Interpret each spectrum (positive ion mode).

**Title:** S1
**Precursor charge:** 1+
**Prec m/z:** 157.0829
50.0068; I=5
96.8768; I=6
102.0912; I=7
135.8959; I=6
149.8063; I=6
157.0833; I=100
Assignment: The ion is C6H14NaO3+. This ion alone may not settle the call. RT = 12.2 min

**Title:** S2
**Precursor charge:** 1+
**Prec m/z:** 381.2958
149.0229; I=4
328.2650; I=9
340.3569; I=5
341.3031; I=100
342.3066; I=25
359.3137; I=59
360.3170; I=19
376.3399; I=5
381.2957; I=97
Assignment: The ion is C21H42NaO4+. This ion alone may not settle the call. RT = 12.2 min

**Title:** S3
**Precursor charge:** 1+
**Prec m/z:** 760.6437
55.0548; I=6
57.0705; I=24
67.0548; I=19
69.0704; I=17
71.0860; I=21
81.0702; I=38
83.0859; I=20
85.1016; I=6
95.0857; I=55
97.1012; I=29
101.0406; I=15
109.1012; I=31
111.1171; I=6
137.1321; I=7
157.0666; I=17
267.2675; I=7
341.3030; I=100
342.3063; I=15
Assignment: By mass alone: 137.1321 C10H17+, 111.1171 C8H15+, 109.1012 C8H13+, 97.1012 C7H13+, 95.0857 C7H11+, 85.1016 C6H13+, 83.0859 C6H11+, 81.0702 C6H9+, 71.0860 C5H11+, 69.0704 C5H9+, 67.0548 C5H7+, 57.0705 C4H9+, 55.0548 C4H7+. RT = 12.2 min

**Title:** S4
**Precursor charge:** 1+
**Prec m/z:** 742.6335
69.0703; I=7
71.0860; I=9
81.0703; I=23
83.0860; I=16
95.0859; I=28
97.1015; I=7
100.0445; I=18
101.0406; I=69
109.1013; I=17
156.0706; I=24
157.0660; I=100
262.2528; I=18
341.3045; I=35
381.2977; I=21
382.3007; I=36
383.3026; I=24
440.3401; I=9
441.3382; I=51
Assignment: By mass alone: 109.1013 C8H13+, 97.1015 C7H13+, 95.0859 C7H11+, 83.0860 C6H11+, 81.0703 C6H9+, 71.0860 C5H11+, 69.0703 C5H9+. RT = 12.2 min

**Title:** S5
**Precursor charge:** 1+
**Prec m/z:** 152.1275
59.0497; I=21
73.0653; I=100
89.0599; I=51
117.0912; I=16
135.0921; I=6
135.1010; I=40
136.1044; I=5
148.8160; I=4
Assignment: Likely 2-(2-Ethoxyethoxy)ethanol, CCOCCOCCO (C6H14O3, [M+NH4]+). RT = 12.2 min.
Assigned peaks: 135.1010 C6H15O3+ (loss of NH3); 117.0912 C6H13O2+ (loss of H2O + NH3); 89.0599 C4H9O2+ (loss of C2H9NO); 73.0653 C4H9O+ from *CCOCC; 59.0497 C3H7O+ (loss of C3H11NO2)
Structure candidates for C6H14O3 [M+NH4]+, most likely first: 2-(2-Ethoxyethoxy)ethanol, CCOCCOCCO 0.81; not listed 0.19

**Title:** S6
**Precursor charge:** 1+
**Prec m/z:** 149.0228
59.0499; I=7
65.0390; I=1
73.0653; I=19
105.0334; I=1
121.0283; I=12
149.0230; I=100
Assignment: The ion is C8H5O3+. RT = 12.3 min

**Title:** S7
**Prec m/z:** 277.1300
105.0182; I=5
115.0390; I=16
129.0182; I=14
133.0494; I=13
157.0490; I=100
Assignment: By mass alone: 115.0390 C5H7O3+, 105.0182 C3H5O4+. RT = 12.3 min

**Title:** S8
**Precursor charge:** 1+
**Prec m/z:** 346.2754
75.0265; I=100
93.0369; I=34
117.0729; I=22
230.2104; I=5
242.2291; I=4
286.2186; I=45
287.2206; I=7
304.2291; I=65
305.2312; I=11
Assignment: Losses from the precursor: C3H6 to 304.2291. Ranked ion formulas (unconfirmed): C19H40NO2S+ (78% of fragment height). RT = 12.3 min

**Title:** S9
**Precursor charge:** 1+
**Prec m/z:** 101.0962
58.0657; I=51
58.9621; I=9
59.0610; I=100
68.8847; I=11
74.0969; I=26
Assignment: By mass alone: 59.0610 C2H7N2+, 58.0657 C3H8N+. RT = 12.4 min

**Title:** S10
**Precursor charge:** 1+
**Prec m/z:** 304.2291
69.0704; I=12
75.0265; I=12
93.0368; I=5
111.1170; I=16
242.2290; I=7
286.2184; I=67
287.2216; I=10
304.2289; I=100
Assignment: Losses from the precursor: H2O to 286.2184. Ranked ion formulas (unconfirmed): C16H34NO2S+ (72% of fragment height). The first would be C16H33NO2S as [M+H]+. Assuming C16H34NO2S+: main product ions: 286.2184 C16H32NOS+, 111.1170 C8H15+, 93.0368 C3H9OS+, 75.0265 C3H7S+, 69.0704 C5H9+. RT = 12.4 min

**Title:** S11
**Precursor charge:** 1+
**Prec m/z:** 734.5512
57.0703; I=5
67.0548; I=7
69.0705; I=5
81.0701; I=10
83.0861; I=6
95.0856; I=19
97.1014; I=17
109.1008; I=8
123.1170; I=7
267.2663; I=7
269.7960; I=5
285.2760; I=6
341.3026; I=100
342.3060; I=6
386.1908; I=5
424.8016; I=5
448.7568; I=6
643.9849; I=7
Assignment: By mass alone: 123.1170 C9H15+, 109.1008 C8H13+, 97.1014 C7H13+, 95.0856 C7H11+, 83.0861 C6H11+, 81.0701 C6H9+, 67.0548 C5H7+, 57.0703 C4H9+. RT = 12.4 min

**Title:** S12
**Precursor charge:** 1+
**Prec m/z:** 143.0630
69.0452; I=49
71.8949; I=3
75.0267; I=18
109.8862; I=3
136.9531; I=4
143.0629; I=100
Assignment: Ion C6H11N2S+, likely [M+H]+ of C6H10N2S; structure open. RT = 12.4 min.
Assigned peaks: 143.0629 C6H11N2S+ (precursor); 75.0267 C3H7S+ (loss of C3H4N2); 69.0452 C3H5N2+ (loss of C3H6S)

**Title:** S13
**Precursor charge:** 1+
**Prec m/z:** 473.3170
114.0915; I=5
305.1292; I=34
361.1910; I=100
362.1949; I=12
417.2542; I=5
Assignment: Ion C29H46O3P+, likely [M+H]+ of C29H45O3P; structure open. RT = 12.4 min.
Assigned peaks: 417.2542 C25H38O3P+ (loss of C4H8); 361.1910 C21H30O3P+ (loss of C8H16); 305.1292 C17H22O3P+ (loss of C12H24)
Structure candidates for C29H45O3P [M+H]+, most likely first: bis(2,4-ditert-butylphenyl) methyl phosphite, COP(Oc1ccc(C(C)(C)C)cc1C(C)(C)C)Oc1ccc(C(C)(C)C)cc1C(C)(C)C 0.30; CC(C)(C)c1ccc(OP(C)(=O)Oc2ccc(C(C)(C)C)cc2C(C)(C)C)c(C(C)(C)C)c1 0.16; not listed 0.54

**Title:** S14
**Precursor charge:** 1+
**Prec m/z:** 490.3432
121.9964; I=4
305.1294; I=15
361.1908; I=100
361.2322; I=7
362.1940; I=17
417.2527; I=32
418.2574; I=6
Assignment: Best ion formula, uncertain: C29H49NO3P+. RT = 12.5 min.
Assigned peaks: 417.2527 C25H38O3P+ (loss of C4H11N); 361.1908 C21H30O3P+ (loss of C8H19N); 305.1294 C17H22O3P+ (loss of C12H27N)
Structure candidates for C29H45O3P [M+NH4]+, most likely first: CC(C)(C)c1ccc(OP(C)(=O)Oc2ccc(C(C)(C)C)cc2C(C)(C)C)c(C(C)(C)C)c1 0.24; bis(2,4-ditert-butylphenyl) methyl phosphite, COP(Oc1ccc(C(C)(C)C)cc1C(C)(C)C)Oc1ccc(C(C)(C)C)cc1C(C)(C)C 0.07; not listed 0.69

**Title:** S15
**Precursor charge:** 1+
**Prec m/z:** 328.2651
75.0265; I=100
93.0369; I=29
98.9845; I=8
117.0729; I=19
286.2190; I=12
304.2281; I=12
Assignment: Losses from the precursor: C3H6 to 286.2190. Ranked ion formulas (unconfirmed): C19H38NOS+ (57% of fragment height). RT = 12.5 min

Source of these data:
The study covers: Bacteria, Fungi
Mass spectrometer: Q Exactive Plus
Setting: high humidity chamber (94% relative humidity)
Material: building material coupon swab
Study: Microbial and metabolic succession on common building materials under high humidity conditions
